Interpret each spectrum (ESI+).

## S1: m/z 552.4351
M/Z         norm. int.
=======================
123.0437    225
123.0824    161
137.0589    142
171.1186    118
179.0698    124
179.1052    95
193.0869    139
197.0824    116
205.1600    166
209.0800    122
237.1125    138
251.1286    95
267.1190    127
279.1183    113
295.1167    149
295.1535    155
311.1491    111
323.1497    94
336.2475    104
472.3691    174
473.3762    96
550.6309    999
Fragments with one fitting formula: 171.1186 C13H15+. Retention 11.9 min.

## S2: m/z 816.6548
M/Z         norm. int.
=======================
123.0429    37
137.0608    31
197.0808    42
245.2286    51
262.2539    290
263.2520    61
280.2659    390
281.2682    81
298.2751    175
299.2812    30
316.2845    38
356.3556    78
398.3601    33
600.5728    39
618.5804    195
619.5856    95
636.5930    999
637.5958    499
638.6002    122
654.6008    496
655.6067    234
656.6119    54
Tentatively the lipid HexCer 40:1;O4 (C46H89NO10, [M+H]+). Retention 11.2 min.
Fragment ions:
  245.2286 = C18H29+
  262.2539 = C18H32N+
  280.2659 = C18H34NO+
  298.2751 = C18H36NO2+
  356.3556 = C22H46NO2+

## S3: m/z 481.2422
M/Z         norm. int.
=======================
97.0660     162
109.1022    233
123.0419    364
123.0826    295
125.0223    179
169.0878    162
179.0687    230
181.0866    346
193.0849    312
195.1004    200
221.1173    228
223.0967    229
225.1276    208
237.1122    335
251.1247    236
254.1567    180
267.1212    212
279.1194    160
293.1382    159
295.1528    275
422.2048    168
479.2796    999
Fragments with one fitting formula: 123.0826 C8H11O+, 109.1022 C8H13+. Retention 11.3 min.

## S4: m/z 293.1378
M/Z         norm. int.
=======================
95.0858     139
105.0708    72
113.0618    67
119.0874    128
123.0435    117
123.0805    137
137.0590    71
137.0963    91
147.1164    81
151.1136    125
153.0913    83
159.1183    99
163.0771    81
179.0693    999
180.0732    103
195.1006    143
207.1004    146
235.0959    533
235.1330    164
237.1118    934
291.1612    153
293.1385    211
Fragments with one fitting formula: 159.1183 C12H15+, 119.0874 C9H11+, 113.0618 C6H9O2+, 105.0708 C8H9+. Retention 11.2 min.

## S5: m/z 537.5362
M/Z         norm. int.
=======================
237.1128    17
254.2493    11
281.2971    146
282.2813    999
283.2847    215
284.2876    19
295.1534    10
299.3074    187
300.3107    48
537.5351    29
[M+H]+ of C34H68N2O2; a weak lead is N-[2-(hexadecanoylamino)ethyl]hexadecanamide, CCCCCCCCCCCCCCCC(=O)NCCNC(=O)CCCCCCCCCCCCCCC or something close to it. Class: Fatty Acyls. Retention 11.8 min.
Candidates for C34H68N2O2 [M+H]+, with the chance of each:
  N-[2-(hexadecanoylamino)ethyl]hexadecanamide, CCCCCCCCCCCCCCCC(=O)NCCNC(=O)CCCCCCCCCCCCCCC, p=0.68
  none of these, p=0.32
Fragment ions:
  281.2971 = C18H37N2+
  282.2813 = C18H36NO+
  299.3074 = C18H39N2O+
  537.5351 = C34H69N2O2+ precursor

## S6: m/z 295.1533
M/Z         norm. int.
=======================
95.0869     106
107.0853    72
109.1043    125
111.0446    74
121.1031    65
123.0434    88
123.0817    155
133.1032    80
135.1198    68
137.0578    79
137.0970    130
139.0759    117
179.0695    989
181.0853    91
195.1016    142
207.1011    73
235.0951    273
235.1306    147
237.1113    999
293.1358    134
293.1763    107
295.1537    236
Ion formula probably C16H23O5+. This spectrum alone may not be enough to confirm it. Retention 11.3 min.

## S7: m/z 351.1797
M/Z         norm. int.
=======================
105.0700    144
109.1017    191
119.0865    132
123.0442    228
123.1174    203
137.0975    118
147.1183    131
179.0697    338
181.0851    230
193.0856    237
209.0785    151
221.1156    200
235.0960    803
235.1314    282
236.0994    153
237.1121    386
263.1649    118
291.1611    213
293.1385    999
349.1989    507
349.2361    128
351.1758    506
Mass differences fit C2H4O2 to 291.1611. Fragments with one fitting formula: 147.1183 C11H15+. Retention 11.4 min.

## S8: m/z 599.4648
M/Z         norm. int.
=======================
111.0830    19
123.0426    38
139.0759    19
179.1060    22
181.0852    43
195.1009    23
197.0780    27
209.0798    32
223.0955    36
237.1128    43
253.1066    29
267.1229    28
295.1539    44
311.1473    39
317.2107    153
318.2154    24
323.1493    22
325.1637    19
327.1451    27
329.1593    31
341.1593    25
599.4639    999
Formula candidates: C33H63N2O7+ (92% of fragment height). Retention 10.8 min.

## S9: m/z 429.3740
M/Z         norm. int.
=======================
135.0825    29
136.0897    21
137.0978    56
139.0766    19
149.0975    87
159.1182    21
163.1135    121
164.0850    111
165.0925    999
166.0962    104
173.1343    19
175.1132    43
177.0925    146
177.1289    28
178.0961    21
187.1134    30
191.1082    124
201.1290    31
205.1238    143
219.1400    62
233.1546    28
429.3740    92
C29H49O2+; most likely C29H48O2 as [M+H]+. No structure assigned. Retention 10.9 min.
Candidates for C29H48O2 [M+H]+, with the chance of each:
  C=C(C)CCCC(C)CCCC(C)CCCC1(C)CCc2c(C)c(O)c(C)c(C)c2O1, p=0.30
  C=C(C)C(CCC(C)CCCC(C)C)CCC1(C)CCc2c(C)c(O)c(C)c(C)c2O1, p=0.03
  none of these, p=0.67
Fragment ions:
  137.0978 = C9H13O+
  149.0975 = C10H13O+
  163.1135 = C11H15O+
  165.0925 = C10H13O2+
  175.1132 = C12H15O+
  177.0925 = C11H13O2+
  191.1082 = C12H15O2+
  205.1238 = C13H17O2+
  219.1400 = C14H19O2+
  429.3740 = C29H49O2+ precursor

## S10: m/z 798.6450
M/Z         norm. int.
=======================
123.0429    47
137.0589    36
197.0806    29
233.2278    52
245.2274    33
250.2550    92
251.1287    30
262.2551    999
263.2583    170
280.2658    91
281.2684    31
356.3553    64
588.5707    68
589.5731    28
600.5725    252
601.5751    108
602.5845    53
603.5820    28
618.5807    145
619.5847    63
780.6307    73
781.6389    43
Tentatively the lipid HexCer 40:2;O3 (C46H87NO9, [M+H]+). Retention 11.5 min.
Fragment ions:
  233.2278 = C17H29+
  250.2550 = C17H32N+
  262.2551 = C18H32N+
  280.2658 = C18H34NO+
  356.3553 = C22H46NO2+
  600.5725 = C40H74NO2+

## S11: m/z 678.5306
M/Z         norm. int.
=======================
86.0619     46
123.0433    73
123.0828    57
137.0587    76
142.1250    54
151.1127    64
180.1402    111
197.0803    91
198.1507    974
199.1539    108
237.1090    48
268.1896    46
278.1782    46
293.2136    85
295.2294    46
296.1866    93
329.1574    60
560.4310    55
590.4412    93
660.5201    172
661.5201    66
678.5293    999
Mass differences fit H2O to 660.5201. Fragments with one fitting formula: 142.1250 C8H16NO+, 123.0828 C8H11O+. Retention 10.8 min.

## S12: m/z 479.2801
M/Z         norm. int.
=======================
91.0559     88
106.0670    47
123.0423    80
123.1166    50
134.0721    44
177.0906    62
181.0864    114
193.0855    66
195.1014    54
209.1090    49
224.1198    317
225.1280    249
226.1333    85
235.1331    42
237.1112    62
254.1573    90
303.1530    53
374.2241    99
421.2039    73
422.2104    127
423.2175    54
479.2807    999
Mass differences fit C4H8 to 423.2175. Fragments with one fitting formula: 106.0670 C7H8N+, 91.0559 C7H7+. Commonly read as 91.0559 (benzyl or tropylium), though other structures fit. Retention 10.9 min.

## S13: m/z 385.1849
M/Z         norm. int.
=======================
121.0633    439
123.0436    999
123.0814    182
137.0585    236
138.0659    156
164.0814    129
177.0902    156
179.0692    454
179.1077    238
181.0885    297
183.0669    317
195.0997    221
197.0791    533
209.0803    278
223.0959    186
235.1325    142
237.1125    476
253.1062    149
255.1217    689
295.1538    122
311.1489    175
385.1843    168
Ion formula probably C17H30NaO8+. Retention 12.1 min.
Fragment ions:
  121.0633 = C6H10NaO+
  123.0436 = C5H8NaO2+
  123.0814 = C8H11O+
  137.0585 = C6H10NaO2+
  177.0902 = C9H14NaO2+
  179.0692 = C8H12NaO3+
  181.0885 = C10H13O3+
  183.0669 = C9H11O4+
  195.0997 = C9H16NaO3+
  197.0791 = C8H14NaO4+
  209.0803 = C9H14NaO4+
  223.0959 = C10H16NaO4+
  235.1325 = C12H20NaO3+
  237.1125 = C11H18NaO4+
  253.1062 = C11H18NaO5+
  255.1217 = C11H20NaO5+
  295.1538 = C14H24NaO5+ loss of C3H6O3
  311.1489 = C14H24NaO6+ loss of C3H6O2
  385.1843 = C17H30NaO8+ precursor

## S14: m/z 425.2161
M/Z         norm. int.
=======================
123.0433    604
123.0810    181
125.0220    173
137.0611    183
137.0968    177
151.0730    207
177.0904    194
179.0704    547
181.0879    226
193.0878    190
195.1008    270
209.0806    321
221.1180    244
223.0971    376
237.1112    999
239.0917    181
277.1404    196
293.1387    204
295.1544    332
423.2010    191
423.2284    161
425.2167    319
C20H34NaO8+; most likely C20H34O8 as [M+Na]+. No structure assigned. Retention 11.8 min.
Fragment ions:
  123.0433 = C5H8NaO2+
  123.0810 = C8H11O+
  125.0220 = C4H6NaO3+
  137.0611 = C8H9O2+
  137.0968 = C9H13O+
  177.0904 = C9H14NaO2+
  179.0704 = C8H12NaO3+
  181.0879 = C10H13O3+
  193.0878 = C11H13O3+
  195.1008 = C9H16NaO3+
  209.0806 = C9H14NaO4+
  237.1112 = C11H18NaO4+
  239.0917 = C10H16NaO5+
  293.1387 = C14H22NaO5+
  425.2167 = C20H34NaO8+ precursor

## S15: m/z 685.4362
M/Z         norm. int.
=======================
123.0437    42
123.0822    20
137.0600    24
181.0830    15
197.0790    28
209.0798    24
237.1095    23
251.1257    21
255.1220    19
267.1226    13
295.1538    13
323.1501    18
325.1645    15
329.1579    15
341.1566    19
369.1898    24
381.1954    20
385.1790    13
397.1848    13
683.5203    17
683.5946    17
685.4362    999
Ion formula probably C42H63NaO4P+. Another ion of the same compound would help confirm this. Retention 11.6 min.

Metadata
Source: Zea mays
Instrument: maXis
Preparation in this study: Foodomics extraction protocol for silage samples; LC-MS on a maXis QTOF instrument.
This injection: material: corn silage; treatment: before ensiling
Study: Corn silage samples 2017-2018
